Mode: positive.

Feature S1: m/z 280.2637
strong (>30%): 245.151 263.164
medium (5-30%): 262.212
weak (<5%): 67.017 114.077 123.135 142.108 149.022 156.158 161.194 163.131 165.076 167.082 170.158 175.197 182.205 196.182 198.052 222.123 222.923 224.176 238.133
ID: Composition C18H34NO+; not identified further. A better scan would help confirm this. Some main peaks are unassigned, so the spectrum may be mixed. It comes off at 19.6 min.

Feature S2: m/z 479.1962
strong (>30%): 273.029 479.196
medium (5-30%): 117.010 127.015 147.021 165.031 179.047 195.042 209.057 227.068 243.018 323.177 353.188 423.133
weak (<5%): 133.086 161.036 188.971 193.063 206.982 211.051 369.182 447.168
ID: Ion C21H37O8P2+, likely [M+H]+ of C21H36O8P2; structure open. It comes off at 19.8 min.
Assigned peaks: 479.196 C21H37O8P2+ (precursor); 423.133 C17H29O8P2+ loss of C4H8; 369.182 C19H30O5P+; 353.188 C19H30O4P+; 323.177 C18H28O3P+; 273.029 C7H15O7P2+; 243.018 C6H13O6P2+; 209.057 C7H14O5P+; 195.042 C6H12O5P+; 179.047 C6H12O4P+; 165.031 C5H10O4P+; 147.021 C5H8O3P+; 127.015 C2H8O4P+
Candidates for C21H36O8P2 [M+H]+, with the chance of each: COP(=O)(OC)OCC1(CO)COP(Oc2ccc(C(C)(C)C)cc2C(C)(C)C)OC1 (in silico), p=0.13; something else, p=0.87

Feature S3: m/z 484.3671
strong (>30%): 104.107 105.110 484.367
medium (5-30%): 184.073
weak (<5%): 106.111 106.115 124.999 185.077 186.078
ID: Ion formula probably C24H53NO6P+. The selected precursor is its M+2 isotope peak. It comes off at 19.9 min.

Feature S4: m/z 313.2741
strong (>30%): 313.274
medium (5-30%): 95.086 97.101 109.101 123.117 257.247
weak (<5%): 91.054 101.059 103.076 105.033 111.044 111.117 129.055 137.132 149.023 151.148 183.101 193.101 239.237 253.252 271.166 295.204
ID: Tentatively the lipid MG 16:0 (C19H38O4, [M+H-H2O]+). It comes off at 20.0 min.
Assigned peaks: 313.274 C19H37O3+ (precursor); 257.247 C16H33O2+ loss of C3H4O; 253.252 C17H33O+ loss of C2H4O2; 239.237 C16H31O+ loss of C3H6O2; 151.148 C11H19+; 137.132 C10H17+; 129.055 C6H9O3+; 123.117 C9H15+; 111.117 C8H15+; 111.044 C6H7O2+; 109.101 C8H13+; 103.076 C5H11O2+; 101.059 C5H9O2+; 97.101 C7H13+; 95.086 C7H11+; 91.054 C7H7+

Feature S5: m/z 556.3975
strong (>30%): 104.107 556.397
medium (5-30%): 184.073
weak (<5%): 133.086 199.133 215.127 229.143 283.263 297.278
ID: Ranked ion formulas (unconfirmed): C27H59NO8P+ (score 0.42, explains 100%); C34H54NO5+ (score 0.20, explains 100%). Fragments with one fitting formula: 104.107 C5H14NO+. It comes off at 20.1 min.

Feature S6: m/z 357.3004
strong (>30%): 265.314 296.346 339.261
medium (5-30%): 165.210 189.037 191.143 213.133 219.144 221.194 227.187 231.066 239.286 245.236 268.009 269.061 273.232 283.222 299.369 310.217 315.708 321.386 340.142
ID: Ion formula probably C21H41O4+. A better scan would help confirm this. It comes off at 20.2 min.

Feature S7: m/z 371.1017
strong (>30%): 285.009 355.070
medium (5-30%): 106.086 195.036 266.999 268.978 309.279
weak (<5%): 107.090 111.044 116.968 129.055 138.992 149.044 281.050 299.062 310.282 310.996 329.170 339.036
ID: Reads as siloxane background ion. It comes off at 20.4 min.

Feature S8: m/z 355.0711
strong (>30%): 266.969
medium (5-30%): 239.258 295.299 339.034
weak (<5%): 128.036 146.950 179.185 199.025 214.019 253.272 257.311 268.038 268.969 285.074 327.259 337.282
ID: Reads as siloxane background ion. A better scan would help confirm this. It comes off at 20.4 min.

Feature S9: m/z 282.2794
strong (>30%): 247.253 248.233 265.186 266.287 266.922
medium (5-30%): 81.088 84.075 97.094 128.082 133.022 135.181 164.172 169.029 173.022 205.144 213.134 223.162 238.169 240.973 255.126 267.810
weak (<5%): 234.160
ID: Ion formula probably C18H36NO+. It comes off at 20.5 min.

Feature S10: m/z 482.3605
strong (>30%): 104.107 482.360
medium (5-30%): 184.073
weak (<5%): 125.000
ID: Likely the lipid LPC O-16:0 (C24H52NO6P, [M+H]+). It comes off at 20.6 min.
Assigned peaks: 482.360 C24H53NO6P+ (precursor); 184.073 C5H15NO4P+; 104.107 C5H14NO+

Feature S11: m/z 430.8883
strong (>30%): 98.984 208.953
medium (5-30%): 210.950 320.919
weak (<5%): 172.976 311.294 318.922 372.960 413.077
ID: Reads as inorganic or metal-containing ion. It comes off at 20.6 min.

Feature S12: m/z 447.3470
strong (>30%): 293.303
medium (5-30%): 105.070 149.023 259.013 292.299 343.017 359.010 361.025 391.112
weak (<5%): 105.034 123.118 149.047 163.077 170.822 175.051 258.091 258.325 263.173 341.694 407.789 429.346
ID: Ion formula probably C28H47O4+. A better scan would help confirm this. It comes off at 20.8 min.

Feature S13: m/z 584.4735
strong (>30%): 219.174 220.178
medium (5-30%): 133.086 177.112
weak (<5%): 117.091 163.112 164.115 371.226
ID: Ion C30H66NO9+, likely [M+NH4]+ of C30H62O9; structure open. It comes off at 20.9 min.
Assigned peaks: 219.174 C15H23O+; 177.112 C8H17O4+; 163.112 C11H15O+; 133.086 C6H13O3+
Candidates for C30H62O9 [M+NH4]+, with the chance of each: CCCCCCCCCCCCCCOCCOCCOCCOCCOCCOCCOCCOCCO, p=0.50; something else, p=0.50

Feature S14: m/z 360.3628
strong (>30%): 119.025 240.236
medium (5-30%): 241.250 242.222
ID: Composition C25H46N+; not identified further. A better scan would help confirm this. It comes off at 20.9 min.

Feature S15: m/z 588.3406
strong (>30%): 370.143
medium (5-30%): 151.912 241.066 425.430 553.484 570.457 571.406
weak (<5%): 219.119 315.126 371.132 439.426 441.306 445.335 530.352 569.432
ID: [M+Na]+ of C33H47N3O5, probably CC(C)(C)c1cc(Cn2c(=O)[nH]c(=O)n(Cc3cc(C(C)(C)C)c(O)c(C(C)(C)C)c3)c2=O)cc(C(C)(C)C)c1O. Class: Benzene and substituted derivatives. A better scan would help confirm this. It comes off at 21.0 min.
Assigned peaks: 370.143 C22H21NNaO3+
Candidates for C33H47N3O5 [M+Na]+, with the chance of each: CC(C)(C)c1cc(Cn2c(=O)[nH]c(=O)n(Cc3cc(C(C)(C)C)c(O)c(C(C)(C)C)c3)c2=O)cc(C(C)(C)C)c1O, p=0.71; something else, p=0.29

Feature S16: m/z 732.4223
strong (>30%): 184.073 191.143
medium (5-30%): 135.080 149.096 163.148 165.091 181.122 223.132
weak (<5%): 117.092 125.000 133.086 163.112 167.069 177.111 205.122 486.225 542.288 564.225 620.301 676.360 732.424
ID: Ranked ion formulas (unconfirmed): C40H63NO9P+ (score 0.11, explains 96%). Fragments with one fitting formula: 163.148 C12H19+, 149.096 C10H13O+, 135.080 C9H11O+. It comes off at 21.1 min.

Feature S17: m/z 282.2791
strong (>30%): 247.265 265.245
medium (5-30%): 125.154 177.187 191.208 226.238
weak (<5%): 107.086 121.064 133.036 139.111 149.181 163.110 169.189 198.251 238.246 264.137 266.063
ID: Composition C18H36NO+; not identified further. A better scan would help confirm this. Some main peaks are unassigned, so the spectrum may be mixed. It comes off at 21.6 min.

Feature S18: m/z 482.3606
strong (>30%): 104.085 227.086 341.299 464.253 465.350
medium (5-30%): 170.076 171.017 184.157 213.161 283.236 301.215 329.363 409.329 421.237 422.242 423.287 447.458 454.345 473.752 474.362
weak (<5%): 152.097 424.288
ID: Composition C24H53NO6P+; not identified further. A better scan would help confirm this. It comes off at 21.8 min.

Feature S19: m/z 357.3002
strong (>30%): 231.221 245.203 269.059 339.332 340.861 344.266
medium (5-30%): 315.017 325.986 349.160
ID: Composition C21H41O4+; not identified further. A better scan would help confirm this. It comes off at 21.8 min.

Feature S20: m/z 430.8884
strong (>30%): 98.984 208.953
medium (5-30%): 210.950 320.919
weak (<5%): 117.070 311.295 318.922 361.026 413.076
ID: Reads as inorganic or metal-containing ion. It comes off at 21.9 min.

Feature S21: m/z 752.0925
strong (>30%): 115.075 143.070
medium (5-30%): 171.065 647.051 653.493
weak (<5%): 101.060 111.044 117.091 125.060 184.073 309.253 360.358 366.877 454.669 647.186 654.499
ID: Ranked ion formulas (unconfirmed): C28H27NNaO22+ (score 0.47, explains 76%); C23H31NO25P+ (score 0.29, explains 76%); C30H26NO22+ (score 0.15, explains 76%). Fragments with one fitting formula: 143.070 C7H11O3+, 115.075 C6H11O2+. It comes off at 22.0 min.

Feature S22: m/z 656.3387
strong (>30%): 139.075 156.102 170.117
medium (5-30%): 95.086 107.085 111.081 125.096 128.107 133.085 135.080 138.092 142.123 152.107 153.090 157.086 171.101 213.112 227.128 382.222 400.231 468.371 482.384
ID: Fragments with one fitting formula: 157.086 C8H13O3+, 142.123 C8H16NO+, 138.092 C8H12NO+, 135.080 C9H11O+, 128.107 C7H14NO+, 125.096 C8H13O+, 111.081 C7H11O+, 107.085 C8H11+, 95.086 C7H11+. It comes off at 22.2 min.

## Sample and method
Sample origin: Homo sapiens
Acquired on: LTQ Orbitrap Velos
Preparation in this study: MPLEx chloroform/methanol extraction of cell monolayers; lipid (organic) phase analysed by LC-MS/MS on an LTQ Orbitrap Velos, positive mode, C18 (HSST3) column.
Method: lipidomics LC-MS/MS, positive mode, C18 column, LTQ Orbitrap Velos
Material: cultured lung cells, lipid extract
Strain: Calu-3
Time: 0 h
Treatment: pandemic H1N1 influenza virus (Cal04)
Extract: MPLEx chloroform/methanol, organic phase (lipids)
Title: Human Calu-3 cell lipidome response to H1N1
Tags: omics, lipidomics, H7N9
Repository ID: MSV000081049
